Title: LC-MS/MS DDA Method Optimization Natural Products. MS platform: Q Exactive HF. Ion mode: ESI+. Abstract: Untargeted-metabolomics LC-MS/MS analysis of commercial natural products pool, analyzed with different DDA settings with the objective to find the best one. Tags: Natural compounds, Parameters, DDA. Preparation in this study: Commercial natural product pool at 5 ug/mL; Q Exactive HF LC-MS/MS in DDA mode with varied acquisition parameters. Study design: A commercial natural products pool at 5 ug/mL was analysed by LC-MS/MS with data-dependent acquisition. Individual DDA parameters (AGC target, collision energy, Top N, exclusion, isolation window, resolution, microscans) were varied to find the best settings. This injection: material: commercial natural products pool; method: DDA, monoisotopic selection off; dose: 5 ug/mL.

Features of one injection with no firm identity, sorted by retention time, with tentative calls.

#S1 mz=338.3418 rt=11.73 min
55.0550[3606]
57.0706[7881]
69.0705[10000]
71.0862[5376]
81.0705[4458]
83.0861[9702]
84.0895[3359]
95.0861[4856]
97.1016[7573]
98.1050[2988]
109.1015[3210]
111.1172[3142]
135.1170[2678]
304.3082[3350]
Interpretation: Probably FA 22:1 amide, C22H43NO, as [M+H]+. (p = 0.81).
Peak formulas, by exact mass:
  m/z 55.0550 C4H7+
  m/z 57.0706 C4H9+
  m/z 69.0705 C5H9+
  m/z 71.0862 C5H11+
  m/z 81.0705 C6H9+
  m/z 83.0861 C6H11+
  m/z 95.0861 C7H11+
  m/z 97.1016 C7H13+
  m/z 109.1015 C8H13+
  m/z 111.1172 C8H15+
  m/z 135.1170 C10H15+

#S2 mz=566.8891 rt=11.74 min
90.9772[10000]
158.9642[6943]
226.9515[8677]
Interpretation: Likely inorganic or metal-containing ion. (p = 0.80)

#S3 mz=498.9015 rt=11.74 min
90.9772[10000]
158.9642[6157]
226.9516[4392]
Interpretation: Reads as salt cluster ion (C7H3O10F6Na6+). (p = 0.96)

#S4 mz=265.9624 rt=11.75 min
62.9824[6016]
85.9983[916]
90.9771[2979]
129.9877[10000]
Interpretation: Likely inorganic or metal-containing ion. (p = 0.80)

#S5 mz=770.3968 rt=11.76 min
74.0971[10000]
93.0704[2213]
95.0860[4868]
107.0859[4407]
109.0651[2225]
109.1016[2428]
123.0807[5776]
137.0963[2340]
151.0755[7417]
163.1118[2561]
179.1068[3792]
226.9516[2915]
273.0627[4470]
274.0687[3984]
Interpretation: Best ion formula, uncertain: C41H57N2O12+. The selected precursor is its M+1 isotope peak. (p = 0.51)

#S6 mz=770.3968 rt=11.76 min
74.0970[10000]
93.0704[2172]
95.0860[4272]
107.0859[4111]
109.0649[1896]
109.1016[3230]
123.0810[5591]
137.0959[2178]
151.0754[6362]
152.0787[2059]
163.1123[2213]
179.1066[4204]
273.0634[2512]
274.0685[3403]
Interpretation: Best ion formula, uncertain: C41H57N2O12+. The selected precursor is its M+1 isotope peak. (p = 0.69)

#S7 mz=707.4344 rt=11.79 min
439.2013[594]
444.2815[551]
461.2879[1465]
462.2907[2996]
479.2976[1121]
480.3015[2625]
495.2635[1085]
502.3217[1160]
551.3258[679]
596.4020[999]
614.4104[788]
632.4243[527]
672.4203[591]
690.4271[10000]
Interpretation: Ion formula C37H64NaO11+; adduct and structure open. A better scan would help confirm this.

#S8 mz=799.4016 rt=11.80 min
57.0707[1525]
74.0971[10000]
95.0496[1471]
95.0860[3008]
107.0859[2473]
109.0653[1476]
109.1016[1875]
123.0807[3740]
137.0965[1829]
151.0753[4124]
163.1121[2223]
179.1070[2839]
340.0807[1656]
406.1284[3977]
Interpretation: Best ion formula, uncertain: C42H59N2O13+. (p = 0.61).
Peak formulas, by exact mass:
  m/z 57.0707 C4H9+
  m/z 74.0971 C4H12N+
  m/z 95.0496 C6H7O+
  m/z 95.0860 C7H11+
  m/z 107.0859 C8H11+
  m/z 109.0653 C7H9O+
  m/z 109.1016 C8H13+
  m/z 123.0807 C8H11O+
  m/z 137.0965 C9H13O+
  m/z 151.0753 C9H11O2+
  m/z 163.1121 C11H15O+
  m/z 179.1070 C11H15O2+
  m/z 406.1284 C23H20NO6+

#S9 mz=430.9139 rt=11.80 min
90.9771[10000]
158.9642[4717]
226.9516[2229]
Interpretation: Reads as salt cluster ion (C6H6O12Na7+). (p = 0.84)

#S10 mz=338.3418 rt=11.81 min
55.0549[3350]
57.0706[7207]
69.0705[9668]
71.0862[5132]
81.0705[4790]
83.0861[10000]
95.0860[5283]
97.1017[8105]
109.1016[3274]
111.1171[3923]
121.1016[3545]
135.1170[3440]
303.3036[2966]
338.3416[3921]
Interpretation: Likely formula C22H43NO ([M+H]+, ion C22H44NO+). Class: Fatty Acyls. (p = 0.94).
Peak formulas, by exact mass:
  m/z 55.0549 C4H7+
  m/z 57.0706 C4H9+
  m/z 69.0705 C5H9+
  m/z 71.0862 C5H11+
  m/z 81.0705 C6H9+
  m/z 83.0861 C6H11+
  m/z 95.0860 C7H11+
  m/z 97.1017 C7H13+
  m/z 109.1016 C8H13+
  m/z 111.1171 C8H15+
  m/z 121.1016 C9H13+
  m/z 135.1170 C10H15+
  m/z 338.3416 C22H44NO+ precursor

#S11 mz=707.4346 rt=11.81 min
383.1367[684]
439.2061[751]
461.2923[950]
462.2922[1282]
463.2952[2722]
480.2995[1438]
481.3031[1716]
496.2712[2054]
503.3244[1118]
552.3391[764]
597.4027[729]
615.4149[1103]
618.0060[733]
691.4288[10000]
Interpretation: Ion formula C37H64NaO11+; adduct and structure open. A better scan would help confirm this. Some main peaks are unassigned, so the spectrum may be mixed.

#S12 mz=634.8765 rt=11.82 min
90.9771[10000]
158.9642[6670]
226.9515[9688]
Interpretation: Likely inorganic or metal-containing ion. (p = 0.80)

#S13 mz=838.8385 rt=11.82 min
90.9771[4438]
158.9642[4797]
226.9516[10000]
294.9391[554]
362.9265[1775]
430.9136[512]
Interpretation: Reads as salt cluster ion (C12H8O20F6Na11+). A better scan would help confirm this. (p = 0.88)

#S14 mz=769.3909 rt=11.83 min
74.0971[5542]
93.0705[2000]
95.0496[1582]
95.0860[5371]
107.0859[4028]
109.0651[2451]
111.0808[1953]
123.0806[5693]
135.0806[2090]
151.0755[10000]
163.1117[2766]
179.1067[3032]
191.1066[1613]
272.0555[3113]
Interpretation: [M+H]+ of C41H56N2O12; a weak lead is CCCNCc1c2c(O)c3c(O)c(C)c4c(c3c1O)C(=O)C(C)(OC=CC(OC)C(C)C(OC(C)=O)C(C)C(O)C(C)C(O)C(C)C=CC=C(C)C(=O)N2)O4 or something close to it. (p = 0.52).
Structure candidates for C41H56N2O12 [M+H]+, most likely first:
  0.29 CCN(CC)C(=O)COc1cc2c(O)c3c(O)c(C)c4c(c13)C(=O)C(C)(OC=CC(OC)C(C)C(O)C(C)C(O)C(C)C(O)C(C)C=CC=C(C)C(=O)N2)O4
  0.07 CCCNCc1c2c(O)c3c(O)c(C)c4c(c3c1O)C(=O)C(C)(OC=CC(OC)C(C)C(OC(C)=O)C(C)C(O)C(C)C(O)C(C)C=CC=C(C)C(=O)N2)O4
  0.64 none of these
Peak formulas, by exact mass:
  m/z 74.0971 C4H12N+
  m/z 93.0705 C7H9+
  m/z 95.0496 C6H7O+
  m/z 95.0860 C7H11+
  m/z 107.0859 C8H11+
  m/z 109.0651 C7H9O+
  m/z 111.0808 C7H11O+
  m/z 123.0806 C8H11O+
  m/z 135.0806 C9H11O+
  m/z 151.0755 C9H11O2+
  m/z 163.1117 C11H15O+
  m/z 179.1067 C11H15O2+
  m/z 191.1066 C12H15O2+
  m/z 272.0555 C14H10NO5+

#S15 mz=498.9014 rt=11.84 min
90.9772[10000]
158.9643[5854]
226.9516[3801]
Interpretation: Reads as salt cluster ion (C7H3O10F6Na6+). (p = 0.96)
